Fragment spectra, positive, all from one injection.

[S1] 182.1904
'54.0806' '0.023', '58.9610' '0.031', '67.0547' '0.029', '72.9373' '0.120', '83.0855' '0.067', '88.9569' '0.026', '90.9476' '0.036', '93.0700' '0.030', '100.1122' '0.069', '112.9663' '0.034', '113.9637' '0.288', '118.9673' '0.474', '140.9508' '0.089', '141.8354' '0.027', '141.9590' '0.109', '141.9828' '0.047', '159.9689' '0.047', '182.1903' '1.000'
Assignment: The ion is C12H24N+. Retention time: 124 s.

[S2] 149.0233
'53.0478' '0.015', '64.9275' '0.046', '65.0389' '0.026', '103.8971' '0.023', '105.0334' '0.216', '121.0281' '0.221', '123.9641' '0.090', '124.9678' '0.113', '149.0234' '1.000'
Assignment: Tentative composition C8H5O3+. Estimated probability 0.60. Retention time: 171 s.
Assigned peaks: 149.0234: C8H5O3+ (precursor); 121.0281: C7H5O2+ (loss of CO); 105.0334: C7H5O+ (loss of CO2); 65.0389: C5H5+ (loss of C3O3)

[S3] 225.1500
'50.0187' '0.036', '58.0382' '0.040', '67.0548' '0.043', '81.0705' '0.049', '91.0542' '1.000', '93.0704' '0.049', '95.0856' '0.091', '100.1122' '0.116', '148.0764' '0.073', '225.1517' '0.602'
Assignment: Formula: undetermined. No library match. Retention time: 141 s.

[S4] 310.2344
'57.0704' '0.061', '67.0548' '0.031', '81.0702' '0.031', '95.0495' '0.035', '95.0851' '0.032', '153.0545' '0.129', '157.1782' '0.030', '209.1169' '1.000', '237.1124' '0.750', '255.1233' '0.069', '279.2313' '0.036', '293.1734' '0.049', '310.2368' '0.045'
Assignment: The ion is C16H33NNaO3+. Another ion of the same compound would help confirm this. Some main peaks are unassigned, so the spectrum may be mixed. Retention time: 142 s.

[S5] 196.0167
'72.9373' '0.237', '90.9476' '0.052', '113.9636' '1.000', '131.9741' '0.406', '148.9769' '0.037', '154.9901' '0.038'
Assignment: Reads as inorganic or metal-containing ion. Estimated probability 0.80. Retention time: 632 s.

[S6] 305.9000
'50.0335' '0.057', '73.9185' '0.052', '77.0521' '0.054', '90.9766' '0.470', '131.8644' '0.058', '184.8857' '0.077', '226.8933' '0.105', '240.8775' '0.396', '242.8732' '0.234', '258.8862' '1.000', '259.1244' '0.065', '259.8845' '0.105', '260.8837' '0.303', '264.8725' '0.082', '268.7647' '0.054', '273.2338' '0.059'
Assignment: Reads as inorganic or metal-containing ion. Estimated probability 0.80. Retention time: 361 s.

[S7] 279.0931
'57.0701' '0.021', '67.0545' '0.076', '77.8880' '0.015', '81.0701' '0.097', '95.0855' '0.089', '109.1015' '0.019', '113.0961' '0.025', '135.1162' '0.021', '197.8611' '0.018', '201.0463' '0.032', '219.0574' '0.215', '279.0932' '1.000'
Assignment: The ion is C18H16OP+. Retention time: 619 s.

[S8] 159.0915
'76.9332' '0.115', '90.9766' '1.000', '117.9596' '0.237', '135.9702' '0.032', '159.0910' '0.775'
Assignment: Reads as inorganic or metal-containing ion. Estimated probability 0.80. Retention time: 348 s.

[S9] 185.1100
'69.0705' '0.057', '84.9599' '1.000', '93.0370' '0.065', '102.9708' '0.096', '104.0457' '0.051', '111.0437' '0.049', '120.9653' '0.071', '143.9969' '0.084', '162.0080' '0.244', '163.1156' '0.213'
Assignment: Reads as inorganic or metal-containing ion. This scan alone may not settle the call. Estimated probability 0.78. Retention time: 604 s.

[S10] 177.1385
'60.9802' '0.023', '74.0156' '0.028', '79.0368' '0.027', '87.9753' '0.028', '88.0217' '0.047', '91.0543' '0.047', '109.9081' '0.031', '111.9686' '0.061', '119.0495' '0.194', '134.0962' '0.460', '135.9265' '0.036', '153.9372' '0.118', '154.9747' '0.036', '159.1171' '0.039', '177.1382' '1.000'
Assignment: The ion is C11H17N2+. This scan alone may not settle the call. Estimated probability 0.98. Retention time: 130 s.
Chance of each structure for C11H16N2 [M+H]+: 1-methyl-3-phenylpiperazine, CN1CCNC(c2ccccc2)C1 (0.14); 1-(3-Methylphenyl)piperazine, Cc1cccc(N2CCNCC2)c1 (0.09); 1-(4-methylphenyl)piperazine, Cc1ccc(N2CCNCC2)cc1 (0.03); something else (0.74)
Assigned peaks: 177.1382: C11H17N2+ (precursor); 134.0962: C9H12N+ (loss of C2H5N); 91.0543: C7H7+ (loss of C4H10N2)

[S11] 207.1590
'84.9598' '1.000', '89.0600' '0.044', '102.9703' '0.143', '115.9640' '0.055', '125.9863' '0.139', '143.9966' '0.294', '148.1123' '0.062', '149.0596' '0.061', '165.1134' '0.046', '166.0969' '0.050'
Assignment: Tentative composition C10H23O4+. The call may need more than this one scan. Some main peaks are unassigned, so the spectrum may be mixed. Retention time: 127 s.

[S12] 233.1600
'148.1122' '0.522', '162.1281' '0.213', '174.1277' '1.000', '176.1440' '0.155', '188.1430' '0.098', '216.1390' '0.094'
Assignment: Formula: undetermined. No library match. Retention time: 147 s.

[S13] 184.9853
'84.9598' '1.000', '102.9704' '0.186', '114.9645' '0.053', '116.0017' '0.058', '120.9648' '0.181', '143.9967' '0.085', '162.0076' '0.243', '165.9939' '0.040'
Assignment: Reads as inorganic or metal-containing ion. Estimated probability 0.80. Retention time: 391 s.

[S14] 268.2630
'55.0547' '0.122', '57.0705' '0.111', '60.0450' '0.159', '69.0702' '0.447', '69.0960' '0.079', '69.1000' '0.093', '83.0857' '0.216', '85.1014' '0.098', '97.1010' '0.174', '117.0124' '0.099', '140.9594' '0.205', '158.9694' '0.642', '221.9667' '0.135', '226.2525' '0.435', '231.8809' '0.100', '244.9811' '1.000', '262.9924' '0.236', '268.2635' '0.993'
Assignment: Tentative composition C17H34NO+. Retention time: 357 s.

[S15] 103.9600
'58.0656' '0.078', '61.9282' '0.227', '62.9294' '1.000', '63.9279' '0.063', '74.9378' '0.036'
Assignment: Reads as inorganic or metal-containing ion. Estimated probability 0.80. Retention time: 360 s.

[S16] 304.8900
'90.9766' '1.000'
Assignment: Reads as inorganic or metal-containing ion. This scan alone may not settle the call. Estimated probability 0.78. Retention time: 355 s.

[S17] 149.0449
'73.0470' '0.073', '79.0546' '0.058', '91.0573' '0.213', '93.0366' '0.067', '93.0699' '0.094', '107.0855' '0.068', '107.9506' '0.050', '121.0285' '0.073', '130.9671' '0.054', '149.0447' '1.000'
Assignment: Formula: undetermined. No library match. Retention time: 125 s.

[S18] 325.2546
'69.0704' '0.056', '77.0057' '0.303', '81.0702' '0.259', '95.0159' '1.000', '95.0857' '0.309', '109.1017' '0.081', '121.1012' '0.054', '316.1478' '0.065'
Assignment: Formula: undetermined. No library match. Retention time: 142 s.

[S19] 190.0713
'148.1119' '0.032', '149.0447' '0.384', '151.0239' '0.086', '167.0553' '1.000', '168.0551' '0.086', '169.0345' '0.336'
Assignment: Reads as siloxane background ion. Estimated probability 0.95. Retention time: 125 s.

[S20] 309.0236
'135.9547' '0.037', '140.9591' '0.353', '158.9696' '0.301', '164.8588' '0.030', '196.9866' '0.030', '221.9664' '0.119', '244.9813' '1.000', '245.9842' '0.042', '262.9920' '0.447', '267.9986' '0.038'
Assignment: Reads as inorganic or metal-containing ion. Estimated probability 0.80. Retention time: 258 s.

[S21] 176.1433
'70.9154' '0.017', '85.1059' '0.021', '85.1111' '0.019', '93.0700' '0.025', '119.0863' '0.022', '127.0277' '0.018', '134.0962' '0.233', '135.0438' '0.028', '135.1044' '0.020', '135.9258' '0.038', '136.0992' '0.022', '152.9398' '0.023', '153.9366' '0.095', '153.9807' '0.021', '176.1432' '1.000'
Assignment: The ion is C12H18N+. This scan alone may not settle the call. Estimated probability 0.97. Retention time: 135 s.
Assigned peaks: 176.1432: C12H18N+ (precursor); 134.0962: C9H12N+ (loss of C3H6); 119.0863: C9H11+ (loss of C3H7N); 93.0700: C7H9+ (loss of C5H9N)

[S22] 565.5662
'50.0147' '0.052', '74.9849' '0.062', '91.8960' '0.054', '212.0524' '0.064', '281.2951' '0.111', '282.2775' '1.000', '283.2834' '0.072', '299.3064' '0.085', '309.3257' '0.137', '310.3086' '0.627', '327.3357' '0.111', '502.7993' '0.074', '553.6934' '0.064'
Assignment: Tentative composition C36H73N2O2+. The call may need more than this one scan. Retention time: 175 s.

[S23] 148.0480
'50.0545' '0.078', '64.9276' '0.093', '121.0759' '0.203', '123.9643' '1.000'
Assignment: Tentative composition C5H7N3NaO+. Retention time: 341 s.

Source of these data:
Instrument: Q Exactive
Sample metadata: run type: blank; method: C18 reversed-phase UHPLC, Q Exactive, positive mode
Data set: SEED - Rat Cecum
